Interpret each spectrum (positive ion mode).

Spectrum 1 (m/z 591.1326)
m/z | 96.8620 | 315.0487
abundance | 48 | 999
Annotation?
The ion is C22H32KO16+. Another ion of the same compound would help confirm this. (p = 0.93).
Peak assignments: m/z 315.0487 C11H16KO8+

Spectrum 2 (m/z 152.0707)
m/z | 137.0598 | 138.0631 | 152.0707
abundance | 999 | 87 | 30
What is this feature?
The ion is C8H10NO2+. This scan alone may not settle the call.

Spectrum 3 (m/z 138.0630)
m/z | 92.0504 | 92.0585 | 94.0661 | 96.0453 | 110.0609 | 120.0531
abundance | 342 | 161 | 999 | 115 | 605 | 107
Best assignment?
Tentative composition C8H9O2+. What was isolated is the M+1 isotope of that ion.

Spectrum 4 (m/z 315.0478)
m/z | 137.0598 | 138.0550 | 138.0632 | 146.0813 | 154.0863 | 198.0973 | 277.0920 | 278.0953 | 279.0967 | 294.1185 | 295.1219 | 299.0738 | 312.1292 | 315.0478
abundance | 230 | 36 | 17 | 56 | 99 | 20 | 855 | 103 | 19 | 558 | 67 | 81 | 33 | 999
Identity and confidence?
The ion is C11H16KO8+. Another ion of the same compound would help confirm this. Some main peaks are unassigned, so the spectrum may be mixed.

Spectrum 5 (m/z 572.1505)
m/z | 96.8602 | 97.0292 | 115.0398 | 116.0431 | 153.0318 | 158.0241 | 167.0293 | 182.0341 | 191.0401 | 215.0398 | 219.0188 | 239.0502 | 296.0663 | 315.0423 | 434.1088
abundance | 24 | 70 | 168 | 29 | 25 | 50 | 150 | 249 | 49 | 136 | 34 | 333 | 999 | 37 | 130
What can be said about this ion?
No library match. No formula scored well. Fragments with one fitting formula: 115.0398 C5H7O3+, 97.0292 C5H5O2+.

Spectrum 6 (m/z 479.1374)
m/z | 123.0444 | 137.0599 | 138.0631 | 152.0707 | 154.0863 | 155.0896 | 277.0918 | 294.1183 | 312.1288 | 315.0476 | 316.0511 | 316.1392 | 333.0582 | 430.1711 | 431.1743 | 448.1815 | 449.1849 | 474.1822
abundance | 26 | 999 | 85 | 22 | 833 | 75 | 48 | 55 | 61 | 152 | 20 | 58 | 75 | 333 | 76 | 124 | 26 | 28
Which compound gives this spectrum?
The ion is C17H28NaO14+. Another ion of the same compound would help confirm this. Some main peaks are unassigned, so the spectrum may be mixed.

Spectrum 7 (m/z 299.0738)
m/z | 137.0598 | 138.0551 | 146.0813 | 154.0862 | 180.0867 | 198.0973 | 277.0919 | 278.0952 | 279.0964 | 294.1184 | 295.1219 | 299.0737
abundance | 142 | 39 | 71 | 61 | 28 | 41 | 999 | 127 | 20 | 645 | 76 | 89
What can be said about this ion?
The ion is C11H16NaO8+. Another ion of the same compound would help confirm this. Some main peaks are unassigned, so the spectrum may be mixed.

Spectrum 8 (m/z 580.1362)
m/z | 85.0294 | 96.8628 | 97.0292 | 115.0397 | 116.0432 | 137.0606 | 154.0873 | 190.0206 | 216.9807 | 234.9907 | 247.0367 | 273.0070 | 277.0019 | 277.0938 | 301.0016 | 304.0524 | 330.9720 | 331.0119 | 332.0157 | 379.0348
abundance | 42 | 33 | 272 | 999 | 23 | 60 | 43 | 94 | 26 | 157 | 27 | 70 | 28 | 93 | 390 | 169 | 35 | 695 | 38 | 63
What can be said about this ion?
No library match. No formula scored well. Fragments with one fitting formula: 115.0397 C5H7O3+, 97.0292 C5H5O2+.

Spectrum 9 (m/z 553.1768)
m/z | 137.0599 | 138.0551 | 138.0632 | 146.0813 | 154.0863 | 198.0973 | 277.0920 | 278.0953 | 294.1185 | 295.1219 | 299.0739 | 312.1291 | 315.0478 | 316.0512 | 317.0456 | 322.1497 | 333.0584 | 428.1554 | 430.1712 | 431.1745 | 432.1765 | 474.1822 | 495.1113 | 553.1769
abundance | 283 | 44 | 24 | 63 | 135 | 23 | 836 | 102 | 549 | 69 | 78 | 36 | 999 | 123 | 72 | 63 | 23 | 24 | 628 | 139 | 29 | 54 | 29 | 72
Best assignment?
The ion is C22H33O16+. This scan alone may not settle the call.

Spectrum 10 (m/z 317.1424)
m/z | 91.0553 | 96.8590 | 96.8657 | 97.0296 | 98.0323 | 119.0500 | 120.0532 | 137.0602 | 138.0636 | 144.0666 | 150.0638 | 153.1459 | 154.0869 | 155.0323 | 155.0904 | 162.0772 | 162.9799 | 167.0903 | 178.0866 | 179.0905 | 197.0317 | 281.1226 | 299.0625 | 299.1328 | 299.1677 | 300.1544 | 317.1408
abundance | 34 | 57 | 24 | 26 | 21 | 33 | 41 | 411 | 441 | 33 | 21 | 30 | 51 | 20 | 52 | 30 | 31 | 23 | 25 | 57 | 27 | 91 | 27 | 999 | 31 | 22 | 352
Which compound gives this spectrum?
Tentative composition C14H22NO7+. What was isolated is the M+1 isotope of that ion.

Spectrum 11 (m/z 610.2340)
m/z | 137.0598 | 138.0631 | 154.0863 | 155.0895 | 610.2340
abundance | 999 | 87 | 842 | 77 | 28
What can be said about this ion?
Tentative composition C25H40NO16+. This scan alone may not settle the call. (p = 0.88).
Peak assignments: m/z 137.0598 C8H9O2+ | m/z 154.0863 C8H12NO2+ | m/z 610.2340 precursor

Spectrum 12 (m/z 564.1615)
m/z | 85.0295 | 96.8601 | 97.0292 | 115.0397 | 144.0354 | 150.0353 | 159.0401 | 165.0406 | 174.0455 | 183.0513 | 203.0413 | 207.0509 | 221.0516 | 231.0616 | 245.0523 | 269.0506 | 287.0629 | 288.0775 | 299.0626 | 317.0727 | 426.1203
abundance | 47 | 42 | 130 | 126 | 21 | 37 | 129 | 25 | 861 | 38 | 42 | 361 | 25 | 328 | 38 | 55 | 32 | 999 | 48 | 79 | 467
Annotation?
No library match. No formula scored well. Fragments with one fitting formula: 115.0397 C5H7O3+, 97.0292 C5H5O2+.

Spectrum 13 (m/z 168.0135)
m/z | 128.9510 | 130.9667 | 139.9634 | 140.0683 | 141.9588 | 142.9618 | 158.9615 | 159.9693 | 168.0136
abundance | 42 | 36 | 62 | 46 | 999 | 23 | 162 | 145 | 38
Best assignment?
Likely inorganic or metal-containing ion. (p = 0.65).

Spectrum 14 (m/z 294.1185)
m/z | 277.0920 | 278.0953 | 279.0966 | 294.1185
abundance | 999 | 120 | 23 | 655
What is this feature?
Ion C11H20NO8+, likely [M+NH4]+ of C11H16O8; structure open. This scan alone may not settle the call. (p = 0.93).
Chance of each structure for C11H16O8 [M+NH4]+: Ranunculin, O=C1C=CC(COC2OC(CO)C(O)C(O)C2O)O1 0.29 | O=C1OCC=C1COC1OC(CO)C(O)C(O)C1O 0.04 | Siphonoside, O=C1C=C(COC2OC(CO)C(O)C(O)C2O)CO1 0.04 | something else 0.63
Peak assignments: m/z 277.0920 C11H17O8+ loss of NH3 | m/z 294.1185 precursor

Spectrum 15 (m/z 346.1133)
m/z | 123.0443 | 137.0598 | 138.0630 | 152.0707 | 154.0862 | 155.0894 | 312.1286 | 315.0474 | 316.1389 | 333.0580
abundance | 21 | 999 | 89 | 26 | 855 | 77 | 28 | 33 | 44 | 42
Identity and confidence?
Tentative composition C14H20NO9+. This scan alone may not settle the call. (p = 0.73).
Peak assignments: m/z 137.0598 C8H9O2+ | m/z 154.0862 C8H12NO2+
